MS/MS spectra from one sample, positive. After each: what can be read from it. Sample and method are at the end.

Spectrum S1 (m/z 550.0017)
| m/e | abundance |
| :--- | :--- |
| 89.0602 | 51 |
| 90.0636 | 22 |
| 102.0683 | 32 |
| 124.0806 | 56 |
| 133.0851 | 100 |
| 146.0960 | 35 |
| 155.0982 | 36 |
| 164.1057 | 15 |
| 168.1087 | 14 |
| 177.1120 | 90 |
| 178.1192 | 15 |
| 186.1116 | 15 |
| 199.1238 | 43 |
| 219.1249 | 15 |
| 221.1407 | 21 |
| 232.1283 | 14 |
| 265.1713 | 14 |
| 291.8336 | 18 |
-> Low-mass fragments fit 146.0960 C10H12N+, 89.0602 C4H9O2+. No formula scored well. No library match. tR 3.9 min.

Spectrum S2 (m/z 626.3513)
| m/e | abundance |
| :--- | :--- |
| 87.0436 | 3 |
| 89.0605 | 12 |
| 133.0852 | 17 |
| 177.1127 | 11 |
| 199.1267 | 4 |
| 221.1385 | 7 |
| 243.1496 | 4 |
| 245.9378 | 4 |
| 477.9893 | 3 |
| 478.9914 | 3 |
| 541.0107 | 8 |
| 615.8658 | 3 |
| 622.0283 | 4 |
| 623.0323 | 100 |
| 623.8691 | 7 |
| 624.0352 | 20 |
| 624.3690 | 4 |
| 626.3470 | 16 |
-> Tentative composition C30H53NNaO11+. This ion alone may not settle the call. Some main peaks are unassigned, so the spectrum may be mixed. tR 3.7 min.

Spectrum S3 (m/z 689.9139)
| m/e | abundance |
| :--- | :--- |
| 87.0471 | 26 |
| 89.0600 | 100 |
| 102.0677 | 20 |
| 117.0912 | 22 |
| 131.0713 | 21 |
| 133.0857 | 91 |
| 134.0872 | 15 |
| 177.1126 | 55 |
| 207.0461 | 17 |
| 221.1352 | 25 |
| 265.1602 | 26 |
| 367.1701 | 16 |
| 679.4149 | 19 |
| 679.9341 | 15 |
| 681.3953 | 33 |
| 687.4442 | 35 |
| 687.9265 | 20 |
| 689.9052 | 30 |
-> Low-mass fragments fit 117.0912 C6H13O2+, 89.0600 C4H9O2+. No formula scored well. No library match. tR 3.7 min.

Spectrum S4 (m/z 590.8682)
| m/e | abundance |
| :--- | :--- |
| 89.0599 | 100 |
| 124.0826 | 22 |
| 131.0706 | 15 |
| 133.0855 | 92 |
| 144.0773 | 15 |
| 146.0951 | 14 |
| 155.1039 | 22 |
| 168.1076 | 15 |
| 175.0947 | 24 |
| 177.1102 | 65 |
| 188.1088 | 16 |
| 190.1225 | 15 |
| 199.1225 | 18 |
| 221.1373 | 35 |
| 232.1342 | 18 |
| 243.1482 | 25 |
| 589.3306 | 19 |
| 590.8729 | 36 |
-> Low-mass fragments fit 131.0706 C6H11O3+, 89.0599 C4H9O2+. No formula scored well. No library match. tR 3.6 min.

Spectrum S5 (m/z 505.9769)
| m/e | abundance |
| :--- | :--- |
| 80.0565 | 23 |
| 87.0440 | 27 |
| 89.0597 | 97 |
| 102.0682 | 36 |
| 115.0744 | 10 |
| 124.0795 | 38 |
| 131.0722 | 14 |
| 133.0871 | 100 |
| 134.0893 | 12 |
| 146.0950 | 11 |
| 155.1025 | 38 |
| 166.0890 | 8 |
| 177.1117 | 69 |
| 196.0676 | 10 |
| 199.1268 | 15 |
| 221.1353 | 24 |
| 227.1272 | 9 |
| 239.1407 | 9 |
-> Low-mass fragments fit 89.0597 C4H9O2+, 87.0440 C4H7O2+. No formula scored well. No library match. tR 3.8 min.

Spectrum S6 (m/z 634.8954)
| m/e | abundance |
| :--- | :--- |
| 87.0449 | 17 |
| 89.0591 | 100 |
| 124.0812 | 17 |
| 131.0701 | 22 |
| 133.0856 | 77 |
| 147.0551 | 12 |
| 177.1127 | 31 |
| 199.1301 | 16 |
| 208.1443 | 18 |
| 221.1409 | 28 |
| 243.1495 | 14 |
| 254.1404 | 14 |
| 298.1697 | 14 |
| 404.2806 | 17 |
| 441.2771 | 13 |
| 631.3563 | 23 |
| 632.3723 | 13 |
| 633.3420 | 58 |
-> Low-mass fragments fit 89.0591 C4H9O2+, 87.0449 C4H7O2+. No formula scored well. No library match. tR 3.7 min.

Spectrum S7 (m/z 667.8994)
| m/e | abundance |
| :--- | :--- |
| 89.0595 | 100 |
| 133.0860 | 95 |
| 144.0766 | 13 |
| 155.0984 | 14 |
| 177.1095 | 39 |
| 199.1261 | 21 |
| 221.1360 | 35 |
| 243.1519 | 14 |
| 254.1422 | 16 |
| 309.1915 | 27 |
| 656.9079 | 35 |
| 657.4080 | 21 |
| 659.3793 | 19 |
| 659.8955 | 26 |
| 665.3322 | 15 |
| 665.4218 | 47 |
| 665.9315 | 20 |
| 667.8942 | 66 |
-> Low-mass fragments fit 133.0860 C6H13O3+, 89.0595 C4H9O2+. No formula scored well. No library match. tR 3.7 min.

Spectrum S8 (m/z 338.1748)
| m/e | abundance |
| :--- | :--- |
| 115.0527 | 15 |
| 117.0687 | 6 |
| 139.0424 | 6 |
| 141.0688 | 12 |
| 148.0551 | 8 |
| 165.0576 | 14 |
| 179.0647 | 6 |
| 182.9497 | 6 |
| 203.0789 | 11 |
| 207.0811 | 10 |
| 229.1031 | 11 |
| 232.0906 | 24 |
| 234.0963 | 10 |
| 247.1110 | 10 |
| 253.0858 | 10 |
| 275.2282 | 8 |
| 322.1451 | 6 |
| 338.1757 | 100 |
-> Tentative composition C21H24NO3+. tR 3.7 min.

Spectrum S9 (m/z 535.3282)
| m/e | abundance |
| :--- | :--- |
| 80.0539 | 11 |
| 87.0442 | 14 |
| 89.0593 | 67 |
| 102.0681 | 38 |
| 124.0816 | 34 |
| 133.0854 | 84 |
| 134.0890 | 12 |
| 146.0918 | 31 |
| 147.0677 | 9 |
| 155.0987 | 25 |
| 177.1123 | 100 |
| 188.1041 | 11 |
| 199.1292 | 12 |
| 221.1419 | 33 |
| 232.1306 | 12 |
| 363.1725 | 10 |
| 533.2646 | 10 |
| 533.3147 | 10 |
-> Low-mass fragments fit 146.0918 C5H12N3O2+, 89.0593 C4H9O2+, 87.0442 C4H7O2+. No formula scored well. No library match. tR 3.9 min.

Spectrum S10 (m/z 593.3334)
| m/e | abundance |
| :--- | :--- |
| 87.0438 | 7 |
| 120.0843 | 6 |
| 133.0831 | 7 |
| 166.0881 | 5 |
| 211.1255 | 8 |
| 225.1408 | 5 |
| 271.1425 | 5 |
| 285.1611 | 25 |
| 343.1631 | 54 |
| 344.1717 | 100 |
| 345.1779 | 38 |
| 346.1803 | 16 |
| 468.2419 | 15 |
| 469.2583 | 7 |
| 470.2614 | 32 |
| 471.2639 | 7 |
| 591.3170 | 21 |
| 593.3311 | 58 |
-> Ion C33H45N4O6+, likely [M+H]+ of C33H44N4O6; structure open. tR 3.8 min.
Possible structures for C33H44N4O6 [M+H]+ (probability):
- CCC1=C(C)C(=O)NC1CC1=NC(=Cc2[nH]c(CC3NC(=O)C(CC)C3C)c(C)c2CCC(=O)O)C(CCC(=O)O)=C1C (in silico) 0.12
- CCC=C(C)C(Cc1[nH]c(C=C2N=C(CC3NC(=O)C(C)=C3CC)C(C)=C2CCC(=O)O)c(CCC(=O)O)c1C)NC=O 0.04
- something else 0.84
Peaks:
- 87.0438 C4H7O2+
- 271.1425 C16H19N2O2+
- 343.1631 C19H23N2O4+
- 344.1717 C19H24N2O4+•
- 468.2419 C30H32N2O3+•
- 469.2583 C28H37O6+
- 470.2614 C26H36N3O5+
- 593.3311 C33H45N4O6+ precursor

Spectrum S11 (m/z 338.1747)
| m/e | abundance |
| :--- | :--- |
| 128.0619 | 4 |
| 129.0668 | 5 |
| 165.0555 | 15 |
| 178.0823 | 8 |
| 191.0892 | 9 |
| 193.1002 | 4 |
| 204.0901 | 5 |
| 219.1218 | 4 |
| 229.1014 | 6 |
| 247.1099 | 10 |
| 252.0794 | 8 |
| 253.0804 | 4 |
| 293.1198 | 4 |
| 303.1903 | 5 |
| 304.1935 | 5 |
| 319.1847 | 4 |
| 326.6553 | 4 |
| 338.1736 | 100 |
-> Composition C21H24NO3+; not identified further. tR 3.8 min.

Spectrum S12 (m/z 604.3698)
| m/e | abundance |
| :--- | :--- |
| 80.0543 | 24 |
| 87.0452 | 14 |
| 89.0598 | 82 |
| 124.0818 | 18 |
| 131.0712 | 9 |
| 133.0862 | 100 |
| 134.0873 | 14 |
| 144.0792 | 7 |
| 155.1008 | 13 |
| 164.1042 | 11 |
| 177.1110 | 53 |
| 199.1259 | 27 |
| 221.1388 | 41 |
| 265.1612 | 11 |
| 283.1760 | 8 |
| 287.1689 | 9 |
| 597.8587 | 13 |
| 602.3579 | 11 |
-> Tentative composition C30H54NO11+. This scan alone may not settle the call. tR 3.6 min.
Peaks:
- 89.0598 C4H9O2+
- 133.0862 C6H13O3+
- 177.1110 C8H17O4+
- 221.1388 C10H21O5+
- 283.1760 C12H27O7+

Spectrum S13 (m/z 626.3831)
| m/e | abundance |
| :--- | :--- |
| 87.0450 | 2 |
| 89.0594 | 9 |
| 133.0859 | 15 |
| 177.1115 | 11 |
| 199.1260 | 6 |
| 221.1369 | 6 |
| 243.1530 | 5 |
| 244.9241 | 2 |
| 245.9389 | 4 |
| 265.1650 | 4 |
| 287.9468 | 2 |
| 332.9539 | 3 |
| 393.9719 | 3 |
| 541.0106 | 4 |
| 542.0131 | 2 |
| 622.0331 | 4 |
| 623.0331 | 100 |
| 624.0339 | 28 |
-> Low-mass fragments fit 133.0859 C6H13O3+, 89.0594 C4H9O2+. No formula scored well. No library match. tR 3.7 min.

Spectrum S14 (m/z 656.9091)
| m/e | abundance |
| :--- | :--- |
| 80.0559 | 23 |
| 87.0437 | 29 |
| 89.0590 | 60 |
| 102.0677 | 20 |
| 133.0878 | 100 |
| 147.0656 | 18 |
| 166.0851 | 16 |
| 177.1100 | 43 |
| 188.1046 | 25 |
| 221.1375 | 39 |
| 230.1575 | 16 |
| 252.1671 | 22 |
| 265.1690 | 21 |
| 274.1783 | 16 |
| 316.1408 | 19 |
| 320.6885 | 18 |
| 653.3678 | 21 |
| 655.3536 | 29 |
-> Low-mass fragments fit 89.0590 C4H9O2+, 87.0437 C4H7O2+. No formula scored well. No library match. tR 3.7 min.

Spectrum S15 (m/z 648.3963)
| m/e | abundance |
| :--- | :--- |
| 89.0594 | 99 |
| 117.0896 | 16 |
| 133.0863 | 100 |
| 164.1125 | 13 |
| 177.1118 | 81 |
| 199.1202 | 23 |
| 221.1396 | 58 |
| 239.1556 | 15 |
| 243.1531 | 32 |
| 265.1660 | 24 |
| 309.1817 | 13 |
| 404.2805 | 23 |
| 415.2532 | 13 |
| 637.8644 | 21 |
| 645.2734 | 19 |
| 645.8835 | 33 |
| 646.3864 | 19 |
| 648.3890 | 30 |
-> Tentative composition C32H58NO12+. This scan alone may not settle the call. tR 3.7 min.
Peaks:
- 89.0594 C4H9O2+
- 133.0863 C6H13O3+
- 177.1118 C8H17O4+
- 221.1396 C13H19NO2+•
- 265.1660 C15H23NO3+•
- 415.2532 C18H39O10+

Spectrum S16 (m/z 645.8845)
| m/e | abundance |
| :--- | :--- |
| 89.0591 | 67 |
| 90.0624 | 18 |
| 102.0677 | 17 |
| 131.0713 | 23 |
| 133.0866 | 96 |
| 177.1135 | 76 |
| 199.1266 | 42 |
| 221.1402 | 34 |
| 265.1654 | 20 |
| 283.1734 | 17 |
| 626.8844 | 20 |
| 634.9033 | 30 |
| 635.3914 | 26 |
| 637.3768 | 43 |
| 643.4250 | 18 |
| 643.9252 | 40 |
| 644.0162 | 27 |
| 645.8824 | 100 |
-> Low-mass fragments fit 133.0866 C6H13O3+, 89.0591 C4H9O2+. No formula scored well. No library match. tR 3.7 min.

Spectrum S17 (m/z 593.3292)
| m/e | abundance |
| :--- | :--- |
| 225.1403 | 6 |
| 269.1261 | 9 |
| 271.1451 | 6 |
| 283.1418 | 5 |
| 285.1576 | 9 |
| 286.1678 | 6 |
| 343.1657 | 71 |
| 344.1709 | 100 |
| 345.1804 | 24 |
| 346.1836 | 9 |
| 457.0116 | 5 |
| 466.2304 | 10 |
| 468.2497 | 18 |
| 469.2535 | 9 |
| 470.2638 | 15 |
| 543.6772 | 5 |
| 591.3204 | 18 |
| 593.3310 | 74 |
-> Ion C33H45N4O6+, likely [M+H]+ of C33H44N4O6; structure open. Class: Tetrapyrroles and derivatives. tR 3.7 min.
Possible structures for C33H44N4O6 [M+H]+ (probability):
- CCC1=C(C)C(=O)NC1CC1=NC(=Cc2[nH]c(CC3NC(=O)C(CC)C3C)c(C)c2CCC(=O)O)C(CCC(=O)O)=C1C (in silico) 0.12
- CCC=C(C)C(Cc1[nH]c(C=C2N=C(CC3NC(=O)C(C)=C3CC)C(C)=C2CCC(=O)O)c(CCC(=O)O)c1C)NC=O 0.04
- something else 0.84
Peaks:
- 269.1261 C16H17N2O2+
- 271.1451 C16H19N2O2+
- 283.1418 C17H19N2O2+
- 285.1576 C17H21N2O2+
- 343.1657 C19H23N2O4+
- 344.1709 C19H24N2O4+•
- 345.1804 C19H25N2O4+
- 466.2304 C26H32N3O5+
- 470.2638 C26H36N3O5+
- 593.3310 C33H45N4O6+ precursor

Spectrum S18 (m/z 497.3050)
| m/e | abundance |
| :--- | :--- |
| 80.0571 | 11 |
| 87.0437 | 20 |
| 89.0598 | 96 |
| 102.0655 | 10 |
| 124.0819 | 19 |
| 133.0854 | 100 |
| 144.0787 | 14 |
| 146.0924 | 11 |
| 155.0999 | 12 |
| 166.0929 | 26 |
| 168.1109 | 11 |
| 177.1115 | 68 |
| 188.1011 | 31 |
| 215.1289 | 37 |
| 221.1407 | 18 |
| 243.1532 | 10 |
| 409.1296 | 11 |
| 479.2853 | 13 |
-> Low-mass fragments fit 102.0655 C3H8N3O+, 89.0598 C4H9O2+, 87.0437 C4H7O2+. No formula scored well. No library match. tR 3.8 min.

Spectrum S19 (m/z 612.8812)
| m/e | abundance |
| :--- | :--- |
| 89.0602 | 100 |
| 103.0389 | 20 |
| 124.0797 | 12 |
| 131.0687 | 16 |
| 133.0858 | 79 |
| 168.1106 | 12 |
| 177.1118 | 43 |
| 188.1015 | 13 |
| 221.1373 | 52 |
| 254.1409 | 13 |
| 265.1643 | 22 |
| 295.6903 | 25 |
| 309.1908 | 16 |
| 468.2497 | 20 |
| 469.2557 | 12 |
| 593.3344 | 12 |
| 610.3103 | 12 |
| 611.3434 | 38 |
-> Low-mass fragments fit 103.0389 C4H7O3+, 89.0602 C4H9O2+. No formula scored well. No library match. tR 3.6 min.

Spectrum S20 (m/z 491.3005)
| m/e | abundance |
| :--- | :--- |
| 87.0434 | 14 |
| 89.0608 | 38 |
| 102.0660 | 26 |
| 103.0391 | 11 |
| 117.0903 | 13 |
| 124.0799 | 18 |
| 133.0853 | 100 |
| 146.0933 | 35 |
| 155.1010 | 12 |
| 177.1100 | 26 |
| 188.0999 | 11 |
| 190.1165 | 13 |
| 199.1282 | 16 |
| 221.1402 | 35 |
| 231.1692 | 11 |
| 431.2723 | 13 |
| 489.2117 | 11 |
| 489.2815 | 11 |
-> Tentative composition C28H43O7+. This scan alone may not settle the call. tR 3.8 min.

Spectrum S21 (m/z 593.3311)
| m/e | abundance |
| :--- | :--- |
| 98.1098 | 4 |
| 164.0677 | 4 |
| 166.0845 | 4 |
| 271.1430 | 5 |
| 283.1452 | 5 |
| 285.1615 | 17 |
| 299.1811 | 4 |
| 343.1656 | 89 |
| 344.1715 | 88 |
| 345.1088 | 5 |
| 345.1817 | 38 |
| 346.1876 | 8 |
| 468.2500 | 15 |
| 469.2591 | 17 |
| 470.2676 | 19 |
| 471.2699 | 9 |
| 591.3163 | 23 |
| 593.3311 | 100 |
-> Ion C33H45N4O6+, likely [M+H]+ of C33H44N4O6; structure open. tR 3.7 min.
Possible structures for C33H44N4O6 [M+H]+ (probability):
- CCC1=C(C)C(=O)NC1CC1=NC(=Cc2[nH]c(CC3NC(=O)C(CC)C3C)c(C)c2CCC(=O)O)C(CCC(=O)O)=C1C (in silico) 0.12
- CCC=C(C)C(Cc1[nH]c(C=C2N=C(CC3NC(=O)C(C)=C3CC)C(C)=C2CCC(=O)O)c(CCC(=O)O)c1C)NC=O 0.04
- something else 0.84
Peaks:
- 271.1430 C16H19N2O2+
- 283.1452 C17H19N2O2+
- 285.1615 C22H21+
- 343.1656 C19H23N2O4+
- 344.1715 C19H24N2O4+•
- 345.1088 C17H17N2O6+
- 345.1817 C19H25N2O4+
- 469.2591 C28H37O6+
- 470.2676 C31H36NO3+
- 593.3311 C33H45N4O6+ precursor

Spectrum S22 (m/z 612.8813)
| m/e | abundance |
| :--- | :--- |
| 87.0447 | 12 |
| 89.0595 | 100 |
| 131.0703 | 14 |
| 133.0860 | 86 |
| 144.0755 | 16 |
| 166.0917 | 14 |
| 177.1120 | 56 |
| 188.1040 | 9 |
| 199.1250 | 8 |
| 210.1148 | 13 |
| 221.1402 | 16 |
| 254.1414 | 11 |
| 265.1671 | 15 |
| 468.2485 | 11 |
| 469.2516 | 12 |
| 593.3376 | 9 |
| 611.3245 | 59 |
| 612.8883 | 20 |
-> Low-mass fragments fit 144.0755 C5H10N3O2+, 133.0860 C6H13O3+, 131.0703 C6H11O3+, 89.0595 C4H9O2+, 87.0447 C4H7O2+. No formula scored well. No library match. tR 3.6 min.

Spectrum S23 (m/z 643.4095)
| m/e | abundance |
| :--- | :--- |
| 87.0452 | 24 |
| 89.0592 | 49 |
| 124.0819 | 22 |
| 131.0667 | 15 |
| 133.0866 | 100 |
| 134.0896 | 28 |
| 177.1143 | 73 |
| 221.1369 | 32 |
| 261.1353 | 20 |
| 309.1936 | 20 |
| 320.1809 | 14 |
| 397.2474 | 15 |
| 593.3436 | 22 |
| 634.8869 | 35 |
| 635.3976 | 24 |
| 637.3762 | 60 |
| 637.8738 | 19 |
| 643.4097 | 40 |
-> Low-mass fragments fit 133.0866 C6H13O3+, 89.0592 C4H9O2+. No formula scored well. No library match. tR 3.7 min.

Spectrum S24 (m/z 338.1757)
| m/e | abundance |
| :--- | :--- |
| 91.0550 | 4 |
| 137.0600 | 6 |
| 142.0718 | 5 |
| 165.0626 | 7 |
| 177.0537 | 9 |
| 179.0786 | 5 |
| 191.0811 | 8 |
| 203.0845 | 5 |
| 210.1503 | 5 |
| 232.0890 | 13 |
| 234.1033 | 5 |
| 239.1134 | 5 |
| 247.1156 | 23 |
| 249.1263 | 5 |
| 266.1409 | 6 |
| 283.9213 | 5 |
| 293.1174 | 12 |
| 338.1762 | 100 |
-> Tentative composition C21H24NO3+. tR 3.6 min.

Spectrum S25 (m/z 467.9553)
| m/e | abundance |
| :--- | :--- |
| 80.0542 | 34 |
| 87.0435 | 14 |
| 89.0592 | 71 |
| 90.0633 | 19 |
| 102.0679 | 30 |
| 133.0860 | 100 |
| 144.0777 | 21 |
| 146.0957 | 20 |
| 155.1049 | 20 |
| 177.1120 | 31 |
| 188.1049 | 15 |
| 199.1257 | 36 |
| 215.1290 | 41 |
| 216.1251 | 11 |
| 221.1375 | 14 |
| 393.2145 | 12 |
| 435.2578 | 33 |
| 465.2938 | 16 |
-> Low-mass fragments fit 146.0957 C10H12N+, 133.0860 C6H13O3+, 89.0592 C4H9O2+, 87.0435 C4H7O2+. No formula scored well. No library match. tR 3.7 min.

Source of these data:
Source: Homo sapiens
Acquired on: maXis
Study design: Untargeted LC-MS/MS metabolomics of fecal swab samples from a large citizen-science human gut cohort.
Material: feces
Extract: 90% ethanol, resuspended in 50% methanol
Clinical group: unhealthy (not otherwise specified)
Title: AmericanGut3K dataset
